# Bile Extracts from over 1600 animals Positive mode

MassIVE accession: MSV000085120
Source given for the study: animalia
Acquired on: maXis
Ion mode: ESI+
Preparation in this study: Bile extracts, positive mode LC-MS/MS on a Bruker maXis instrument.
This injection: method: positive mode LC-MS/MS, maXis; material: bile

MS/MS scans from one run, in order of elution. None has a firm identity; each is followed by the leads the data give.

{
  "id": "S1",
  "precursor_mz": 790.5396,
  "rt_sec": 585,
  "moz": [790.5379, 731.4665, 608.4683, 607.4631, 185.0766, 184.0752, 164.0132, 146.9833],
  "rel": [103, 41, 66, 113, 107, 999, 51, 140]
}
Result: Best ion formula, uncertain: C45H77NO8P+.
Peaks:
- 146.9833 C4H4O4P+
- 731.4665 C42H68O8P+ (loss of C3H9N)
- 790.5379 C45H77NO8P+ (precursor)

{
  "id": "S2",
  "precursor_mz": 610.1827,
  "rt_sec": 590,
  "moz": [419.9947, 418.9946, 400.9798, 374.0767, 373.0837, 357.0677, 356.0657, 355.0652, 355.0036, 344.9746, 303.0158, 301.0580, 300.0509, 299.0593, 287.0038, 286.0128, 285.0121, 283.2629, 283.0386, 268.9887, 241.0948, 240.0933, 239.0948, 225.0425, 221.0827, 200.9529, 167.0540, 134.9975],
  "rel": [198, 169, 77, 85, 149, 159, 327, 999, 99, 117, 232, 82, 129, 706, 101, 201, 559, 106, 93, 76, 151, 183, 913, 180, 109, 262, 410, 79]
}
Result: Reads as siloxane background ion. This scan alone may not settle the call. Estimated probability 0.86.

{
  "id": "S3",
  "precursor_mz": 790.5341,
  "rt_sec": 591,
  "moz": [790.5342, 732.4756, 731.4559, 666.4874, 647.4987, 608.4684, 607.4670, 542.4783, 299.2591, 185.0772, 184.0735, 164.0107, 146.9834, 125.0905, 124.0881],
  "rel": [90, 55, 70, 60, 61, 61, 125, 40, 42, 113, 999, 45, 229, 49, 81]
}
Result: Best ion formula, uncertain: C45H77NO8P+.
Peaks:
- 146.9834 C4H4O4P+
- 164.0107 C4H7NO4P+
- 299.2591 C18H35O3+
- 666.4874 C38H69NO6P+
- 790.5342 C45H77NO8P+ (precursor)

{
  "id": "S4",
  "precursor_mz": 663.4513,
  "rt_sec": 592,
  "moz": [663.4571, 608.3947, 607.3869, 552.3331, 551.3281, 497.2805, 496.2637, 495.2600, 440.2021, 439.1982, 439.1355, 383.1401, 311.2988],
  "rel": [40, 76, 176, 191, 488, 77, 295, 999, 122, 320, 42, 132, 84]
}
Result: [M+H]+ of C42H63O4P, probably Tris(2,4-di-tert-butylphenyl)phosphate, CC(C)(C)c1ccc(OP(=O)(Oc2ccc(C(C)(C)C)cc2C(C)(C)C)Oc2ccc(C(C)(C)C)cc2C(C)(C)C)c(C(C)(C)C)c1. Some main peaks are unassigned, so the spectrum may be mixed.

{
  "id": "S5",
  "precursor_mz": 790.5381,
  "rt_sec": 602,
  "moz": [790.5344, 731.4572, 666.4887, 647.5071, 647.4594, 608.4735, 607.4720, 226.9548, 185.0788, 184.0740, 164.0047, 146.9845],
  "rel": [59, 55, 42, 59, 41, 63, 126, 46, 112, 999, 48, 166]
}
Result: C45H77NO8P+; most likely C45H76NO8P as [M+H]+. No structure assigned. Likely class: Glycerophospholipids. Estimated probability 0.72.
Peaks:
- 146.9845 C4H4O4P+
- 666.4887 C38H69NO6P+
- 790.5344 C45H77NO8P+ (precursor)

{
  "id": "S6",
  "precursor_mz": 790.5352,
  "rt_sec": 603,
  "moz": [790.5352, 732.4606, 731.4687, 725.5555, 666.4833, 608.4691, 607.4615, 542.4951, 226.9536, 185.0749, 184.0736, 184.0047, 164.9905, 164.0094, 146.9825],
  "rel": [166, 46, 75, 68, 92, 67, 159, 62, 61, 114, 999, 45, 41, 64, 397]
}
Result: Best ion formula, uncertain: C43H78NNaO8P+. Likely class: Glycerophospholipids. This ion alone may not settle the call. Estimated probability 0.76.
Peaks:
- 146.9825 C2H5NaO4P+
- 164.0094 C2H8NNaO4P+
- 725.5555 C42H78O7P+ (loss of CNNaO)
- 731.4687 C40H69NaO8P+ (loss of C3H9N)
- 732.4606 C39H68NNaO8P+ (loss of C4H10)
- 790.5352 C43H78NNaO8P+ (precursor)

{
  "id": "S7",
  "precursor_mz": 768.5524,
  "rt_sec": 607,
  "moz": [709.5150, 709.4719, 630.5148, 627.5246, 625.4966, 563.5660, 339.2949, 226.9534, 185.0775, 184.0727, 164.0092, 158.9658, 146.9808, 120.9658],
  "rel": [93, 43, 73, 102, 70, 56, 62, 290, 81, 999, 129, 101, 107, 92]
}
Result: C43H79NO8P+; most likely C43H78NO8P as [M+H]+. No structure assigned. Likely class: Glycerophospholipids. Estimated probability 0.84.
Peaks:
- 625.4966 C37H70O5P+
- 630.5148 C39H68NO5+
- 709.5150 C41H74O7P+ (loss of C2H5NO)

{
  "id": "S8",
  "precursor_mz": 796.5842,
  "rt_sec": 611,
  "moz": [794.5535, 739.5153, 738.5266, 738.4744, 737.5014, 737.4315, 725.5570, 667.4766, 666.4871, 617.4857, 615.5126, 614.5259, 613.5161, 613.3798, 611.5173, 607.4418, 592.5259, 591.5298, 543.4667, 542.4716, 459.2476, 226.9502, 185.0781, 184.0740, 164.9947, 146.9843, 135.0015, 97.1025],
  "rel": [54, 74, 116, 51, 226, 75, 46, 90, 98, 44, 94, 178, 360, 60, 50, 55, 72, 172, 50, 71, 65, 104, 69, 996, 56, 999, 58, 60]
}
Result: Best ion formula, uncertain: C45H83NO8P+.
Peaks:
- 97.1025 C7H13+
- 146.9843 C4H4O4P+
- 164.9947 C4H6O5P+
- 459.2476 C23H40O7P+
- 542.4716 C32H65NO3P+
- 607.4418 C32H64O8P+
- 666.4871 C38H69NO6P+
- 667.4766 C38H68O7P+
- 725.5570 C42H78O7P+ (loss of C3H5NO)

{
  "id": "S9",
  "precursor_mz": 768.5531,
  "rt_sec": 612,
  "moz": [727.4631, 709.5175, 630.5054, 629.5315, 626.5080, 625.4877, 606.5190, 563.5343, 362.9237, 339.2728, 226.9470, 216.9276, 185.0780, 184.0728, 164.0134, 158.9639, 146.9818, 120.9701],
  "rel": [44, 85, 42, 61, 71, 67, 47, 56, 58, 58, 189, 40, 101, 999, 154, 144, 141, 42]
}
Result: Best ion formula, uncertain: C43H79NO8P+.
Peaks:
- 120.9701 C2H2O4P+
- 339.2728 C24H35O+
- 709.5175 C41H74O7P+ (loss of C2H5NO)

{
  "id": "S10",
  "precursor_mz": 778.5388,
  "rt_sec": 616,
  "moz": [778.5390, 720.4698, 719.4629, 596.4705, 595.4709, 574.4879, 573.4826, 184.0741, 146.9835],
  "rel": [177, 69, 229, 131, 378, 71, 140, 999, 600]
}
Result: Best ion formula, uncertain: C42H78NNaO8P+. Likely class: Glycerophospholipids. Estimated probability 0.87.
Peaks:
- 719.4629 C39H69NaO8P+ (loss of C3H9N)
- 778.5390 C42H78NNaO8P+ (precursor)

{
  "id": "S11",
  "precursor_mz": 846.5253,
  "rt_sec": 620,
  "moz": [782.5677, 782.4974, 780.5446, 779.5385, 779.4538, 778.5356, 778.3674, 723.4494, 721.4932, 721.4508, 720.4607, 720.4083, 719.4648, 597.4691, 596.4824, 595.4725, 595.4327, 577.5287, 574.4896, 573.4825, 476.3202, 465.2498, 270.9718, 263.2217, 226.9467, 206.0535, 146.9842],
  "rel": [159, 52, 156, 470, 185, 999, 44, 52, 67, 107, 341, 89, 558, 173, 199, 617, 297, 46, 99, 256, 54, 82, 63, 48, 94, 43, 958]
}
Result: Best ion formula, uncertain: C45H78NNaO10P+. This ion alone may not settle the call. Estimated probability 0.61.
Peaks:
- 263.2217 C14H31O4+

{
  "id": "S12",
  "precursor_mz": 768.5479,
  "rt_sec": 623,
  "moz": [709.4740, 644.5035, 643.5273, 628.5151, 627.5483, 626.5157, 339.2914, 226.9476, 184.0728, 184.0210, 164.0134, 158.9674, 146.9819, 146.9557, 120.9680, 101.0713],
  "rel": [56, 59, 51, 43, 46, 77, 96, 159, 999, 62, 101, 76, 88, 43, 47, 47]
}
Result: Best ion formula, uncertain: C43H79NO8P+.
Peaks:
- 120.9680 C2H2O4P+
- 339.2914 C21H39O3+
- 627.5483 C38H76O4P+
- 644.5035 C36H71NO6P+

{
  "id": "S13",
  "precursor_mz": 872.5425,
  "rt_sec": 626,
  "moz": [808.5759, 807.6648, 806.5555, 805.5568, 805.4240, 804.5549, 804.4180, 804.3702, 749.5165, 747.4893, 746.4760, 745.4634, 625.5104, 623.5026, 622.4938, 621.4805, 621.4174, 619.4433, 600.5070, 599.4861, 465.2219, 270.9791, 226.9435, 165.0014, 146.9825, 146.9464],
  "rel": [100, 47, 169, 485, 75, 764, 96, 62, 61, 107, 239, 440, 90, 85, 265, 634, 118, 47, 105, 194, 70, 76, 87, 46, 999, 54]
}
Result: Best ion formula, uncertain: C47H80NNaO10P+. This ion alone may not settle the call. Estimated probability 0.51.
Peaks:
- 146.9464 CHNaO5P+
- 146.9825 C2H5NaO4P+
- 165.0014 C2H6NaO7+

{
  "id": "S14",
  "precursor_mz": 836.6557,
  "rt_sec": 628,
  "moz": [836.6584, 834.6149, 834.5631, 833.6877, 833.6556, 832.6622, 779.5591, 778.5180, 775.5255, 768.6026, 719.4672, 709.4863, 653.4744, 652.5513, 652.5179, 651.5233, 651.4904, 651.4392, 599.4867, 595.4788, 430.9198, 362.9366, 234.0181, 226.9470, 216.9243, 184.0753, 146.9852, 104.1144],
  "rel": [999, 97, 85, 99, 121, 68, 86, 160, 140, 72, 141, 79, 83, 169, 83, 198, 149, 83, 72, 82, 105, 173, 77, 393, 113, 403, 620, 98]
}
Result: Best ion formula, uncertain: C49H91NO7P+. This scan alone may not settle the call.

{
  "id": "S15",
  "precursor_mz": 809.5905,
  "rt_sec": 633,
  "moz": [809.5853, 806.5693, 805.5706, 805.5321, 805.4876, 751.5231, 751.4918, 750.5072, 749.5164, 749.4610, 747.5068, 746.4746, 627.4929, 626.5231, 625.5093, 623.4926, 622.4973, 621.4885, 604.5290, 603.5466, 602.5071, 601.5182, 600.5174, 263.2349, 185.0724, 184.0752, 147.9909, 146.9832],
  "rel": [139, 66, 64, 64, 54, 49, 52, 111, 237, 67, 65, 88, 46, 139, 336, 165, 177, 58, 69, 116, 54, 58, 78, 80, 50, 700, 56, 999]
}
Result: Tentatively the lipid PC 38:5 (C46H82NO8P, [M+H]+). The selected precursor is its M+1 isotope peak. Estimated probability 0.57.

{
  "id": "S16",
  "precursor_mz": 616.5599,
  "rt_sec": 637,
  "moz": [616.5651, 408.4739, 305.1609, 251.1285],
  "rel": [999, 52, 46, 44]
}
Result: Best ion formula, uncertain: C40H74NO3+. This scan alone may not settle the call.

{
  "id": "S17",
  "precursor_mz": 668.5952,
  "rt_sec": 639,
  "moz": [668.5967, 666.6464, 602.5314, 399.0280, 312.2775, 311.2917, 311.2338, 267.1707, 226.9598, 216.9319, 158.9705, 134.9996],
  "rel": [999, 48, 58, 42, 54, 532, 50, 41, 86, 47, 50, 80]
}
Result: Best ion formula, uncertain: C44H78NO3+. This scan alone may not settle the call.

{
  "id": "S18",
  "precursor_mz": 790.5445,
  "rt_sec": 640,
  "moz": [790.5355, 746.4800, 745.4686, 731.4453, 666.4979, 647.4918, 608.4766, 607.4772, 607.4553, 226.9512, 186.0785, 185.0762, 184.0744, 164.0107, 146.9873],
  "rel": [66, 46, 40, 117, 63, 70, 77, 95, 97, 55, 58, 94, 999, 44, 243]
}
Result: Best ion formula, uncertain: C45H77NO8P+. Estimated probability 0.60.
Peaks:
- 164.0107 C4H7NO4P+
- 746.4800 C42H69NO8P+ (loss of C3H8)
- 790.5355 C45H77NO8P+ (precursor)

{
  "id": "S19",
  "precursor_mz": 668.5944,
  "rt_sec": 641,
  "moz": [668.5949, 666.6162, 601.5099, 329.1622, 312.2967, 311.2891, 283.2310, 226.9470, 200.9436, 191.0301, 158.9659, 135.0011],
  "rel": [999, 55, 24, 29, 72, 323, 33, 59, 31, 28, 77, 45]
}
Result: Best ion formula, uncertain: C44H78NO3+. This scan alone may not settle the call.
